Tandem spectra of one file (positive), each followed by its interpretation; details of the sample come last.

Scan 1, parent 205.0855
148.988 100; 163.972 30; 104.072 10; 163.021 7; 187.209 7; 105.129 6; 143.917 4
Tentative composition C12H13O3+. This scan alone may not settle the call. Much of the strong signal is not assigned to this ion. Retention time: 30.4 min.

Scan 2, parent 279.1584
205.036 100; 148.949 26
Tentative composition C16H23O4+. Much of the strong signal is not assigned to this ion. Retention time: 31.1 min.

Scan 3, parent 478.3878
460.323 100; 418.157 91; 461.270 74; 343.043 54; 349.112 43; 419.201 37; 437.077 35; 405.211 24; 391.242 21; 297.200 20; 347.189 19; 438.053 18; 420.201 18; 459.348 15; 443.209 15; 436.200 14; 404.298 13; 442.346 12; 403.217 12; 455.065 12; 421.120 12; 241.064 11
Tentative composition C29H52NO4+. Much of the strong signal is not assigned to this ion. Retention time: 30.5 min.

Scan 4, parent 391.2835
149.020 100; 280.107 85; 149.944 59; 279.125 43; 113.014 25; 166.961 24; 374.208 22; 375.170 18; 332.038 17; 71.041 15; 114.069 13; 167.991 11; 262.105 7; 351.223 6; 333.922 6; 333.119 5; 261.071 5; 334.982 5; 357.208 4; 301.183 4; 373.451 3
Tentative composition C24H39O4+. Much of the strong signal is not assigned to this ion. Retention time: 30.6 min.

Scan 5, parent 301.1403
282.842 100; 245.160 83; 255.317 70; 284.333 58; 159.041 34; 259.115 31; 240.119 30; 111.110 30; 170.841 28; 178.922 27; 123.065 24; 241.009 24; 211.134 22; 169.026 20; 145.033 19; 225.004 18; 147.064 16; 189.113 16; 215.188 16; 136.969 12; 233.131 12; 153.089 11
Tentative composition C16H22NaO4+. This scan alone may not settle the call. Retention time: 29.8 min.

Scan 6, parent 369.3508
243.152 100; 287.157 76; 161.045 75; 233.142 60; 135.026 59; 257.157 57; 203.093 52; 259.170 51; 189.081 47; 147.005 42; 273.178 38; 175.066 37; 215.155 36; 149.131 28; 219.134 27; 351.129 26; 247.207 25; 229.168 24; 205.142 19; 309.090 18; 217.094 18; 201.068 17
The ion is C27H45+. This scan alone may not settle the call. Much of the strong signal is not assigned to this ion. Retention time: 30.3 min.

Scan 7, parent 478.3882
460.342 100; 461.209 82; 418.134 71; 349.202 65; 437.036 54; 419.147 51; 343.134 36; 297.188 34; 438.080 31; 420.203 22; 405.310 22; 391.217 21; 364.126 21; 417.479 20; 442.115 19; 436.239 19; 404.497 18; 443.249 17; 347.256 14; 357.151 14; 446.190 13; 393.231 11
Tentative composition C29H52NO4+. Much of the strong signal is not assigned to this ion. Retention time: 30.0 min.

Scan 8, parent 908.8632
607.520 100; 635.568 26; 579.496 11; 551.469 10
Tentative composition C57H114NO6+. Much of the strong signal is not assigned to this ion. Retention time: 29.9 min.

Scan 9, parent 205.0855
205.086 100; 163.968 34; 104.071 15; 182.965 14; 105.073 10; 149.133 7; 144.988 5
Tentative composition C12H13O3+. This scan alone may not settle the call. Retention time: 30.8 min.

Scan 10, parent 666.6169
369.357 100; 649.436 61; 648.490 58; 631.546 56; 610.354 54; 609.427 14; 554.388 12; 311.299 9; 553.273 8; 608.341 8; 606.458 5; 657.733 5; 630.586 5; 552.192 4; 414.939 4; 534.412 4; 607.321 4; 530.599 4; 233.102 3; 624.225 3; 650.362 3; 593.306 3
Tentative composition C45H80NO2+. Much of the strong signal is not assigned to this ion. Retention time: 29.3 min.

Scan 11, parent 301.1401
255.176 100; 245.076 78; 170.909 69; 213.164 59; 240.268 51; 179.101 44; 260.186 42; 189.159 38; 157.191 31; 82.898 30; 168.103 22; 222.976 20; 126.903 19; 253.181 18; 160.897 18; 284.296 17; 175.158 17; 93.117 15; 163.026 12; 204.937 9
Tentative composition C16H22NaO4+. This scan alone may not settle the call. Much of the strong signal is not assigned to this ion. Retention time: 31.1 min.

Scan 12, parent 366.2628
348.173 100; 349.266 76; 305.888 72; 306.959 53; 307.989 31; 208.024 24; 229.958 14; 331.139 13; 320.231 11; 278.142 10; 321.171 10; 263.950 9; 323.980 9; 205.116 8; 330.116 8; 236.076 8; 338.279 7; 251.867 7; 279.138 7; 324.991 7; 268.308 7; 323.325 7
Tentative composition C21H36NO4+. Much of the strong signal is not assigned to this ion. Retention time: 30.6 min.

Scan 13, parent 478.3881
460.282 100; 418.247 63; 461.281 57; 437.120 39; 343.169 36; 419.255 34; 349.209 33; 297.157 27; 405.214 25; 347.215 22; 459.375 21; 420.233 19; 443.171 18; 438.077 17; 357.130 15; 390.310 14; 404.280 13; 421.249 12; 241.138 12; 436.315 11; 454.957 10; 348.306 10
Tentative composition C29H52NO4+. Much of the strong signal is not assigned to this ion. Retention time: 29.5 min.

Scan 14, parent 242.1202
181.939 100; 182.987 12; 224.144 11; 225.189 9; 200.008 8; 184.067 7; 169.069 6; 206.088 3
Tentative composition C12H20NO2S+. This scan alone may not settle the call. Much of the strong signal is not assigned to this ion. Retention time: 31.1 min.

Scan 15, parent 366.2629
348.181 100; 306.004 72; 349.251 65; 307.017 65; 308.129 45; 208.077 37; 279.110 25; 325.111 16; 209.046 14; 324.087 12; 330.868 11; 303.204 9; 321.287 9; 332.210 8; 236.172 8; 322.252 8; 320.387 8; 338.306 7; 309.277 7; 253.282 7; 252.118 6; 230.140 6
Tentative composition C21H36NO4+. This scan alone may not settle the call. Much of the strong signal is not assigned to this ion. Retention time: 29.7 min.

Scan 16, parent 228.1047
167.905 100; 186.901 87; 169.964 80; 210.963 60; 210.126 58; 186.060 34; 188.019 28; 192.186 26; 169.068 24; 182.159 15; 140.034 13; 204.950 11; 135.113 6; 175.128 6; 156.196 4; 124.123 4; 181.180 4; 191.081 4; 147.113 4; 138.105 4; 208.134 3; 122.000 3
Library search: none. No confident formula. Fragments with one fitting formula: 135.113 C5H15N2O2+. Retention time: 29.6 min.

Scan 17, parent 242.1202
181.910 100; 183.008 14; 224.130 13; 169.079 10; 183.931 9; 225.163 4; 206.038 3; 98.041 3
Tentative composition C12H20NO2S+. This scan alone may not settle the call. Much of the strong signal is not assigned to this ion. Retention time: 30.1 min.

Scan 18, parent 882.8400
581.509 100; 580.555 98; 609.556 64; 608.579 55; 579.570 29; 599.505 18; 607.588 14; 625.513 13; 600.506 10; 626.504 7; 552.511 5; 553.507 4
Tentative composition C55H110NO6+. What was isolated is the M+2 isotope of that ion. Retention time: 29.2 min.

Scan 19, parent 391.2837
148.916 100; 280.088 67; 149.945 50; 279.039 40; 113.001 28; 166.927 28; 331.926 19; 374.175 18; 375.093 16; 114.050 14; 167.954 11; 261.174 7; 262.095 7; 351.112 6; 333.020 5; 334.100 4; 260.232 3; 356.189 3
Tentative composition C24H39O4+. This scan alone may not settle the call. Much of the strong signal is not assigned to this ion. Retention time: 30.2 min.

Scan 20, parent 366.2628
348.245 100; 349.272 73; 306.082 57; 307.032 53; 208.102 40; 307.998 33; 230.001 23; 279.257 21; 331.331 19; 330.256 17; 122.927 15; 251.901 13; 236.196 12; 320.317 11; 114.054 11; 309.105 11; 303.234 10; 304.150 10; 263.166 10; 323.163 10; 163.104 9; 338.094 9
Tentative composition C21H36NO4+. This scan alone may not settle the call. Much of the strong signal is not assigned to this ion. Retention time: 31.0 min.

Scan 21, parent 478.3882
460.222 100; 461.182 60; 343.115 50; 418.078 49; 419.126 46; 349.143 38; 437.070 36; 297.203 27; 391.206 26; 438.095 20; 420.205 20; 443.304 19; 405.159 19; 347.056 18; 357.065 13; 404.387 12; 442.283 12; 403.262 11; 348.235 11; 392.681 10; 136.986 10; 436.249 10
Tentative composition C29H52NO4+. Much of the strong signal is not assigned to this ion. Retention time: 31.1 min.

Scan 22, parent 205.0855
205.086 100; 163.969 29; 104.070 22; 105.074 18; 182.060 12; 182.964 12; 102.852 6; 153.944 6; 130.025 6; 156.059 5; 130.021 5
Tentative composition C12H13O3+. This scan alone may not settle the call. Retention time: 29.5 min.

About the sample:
Instrument: LTQ Velos ETD
Study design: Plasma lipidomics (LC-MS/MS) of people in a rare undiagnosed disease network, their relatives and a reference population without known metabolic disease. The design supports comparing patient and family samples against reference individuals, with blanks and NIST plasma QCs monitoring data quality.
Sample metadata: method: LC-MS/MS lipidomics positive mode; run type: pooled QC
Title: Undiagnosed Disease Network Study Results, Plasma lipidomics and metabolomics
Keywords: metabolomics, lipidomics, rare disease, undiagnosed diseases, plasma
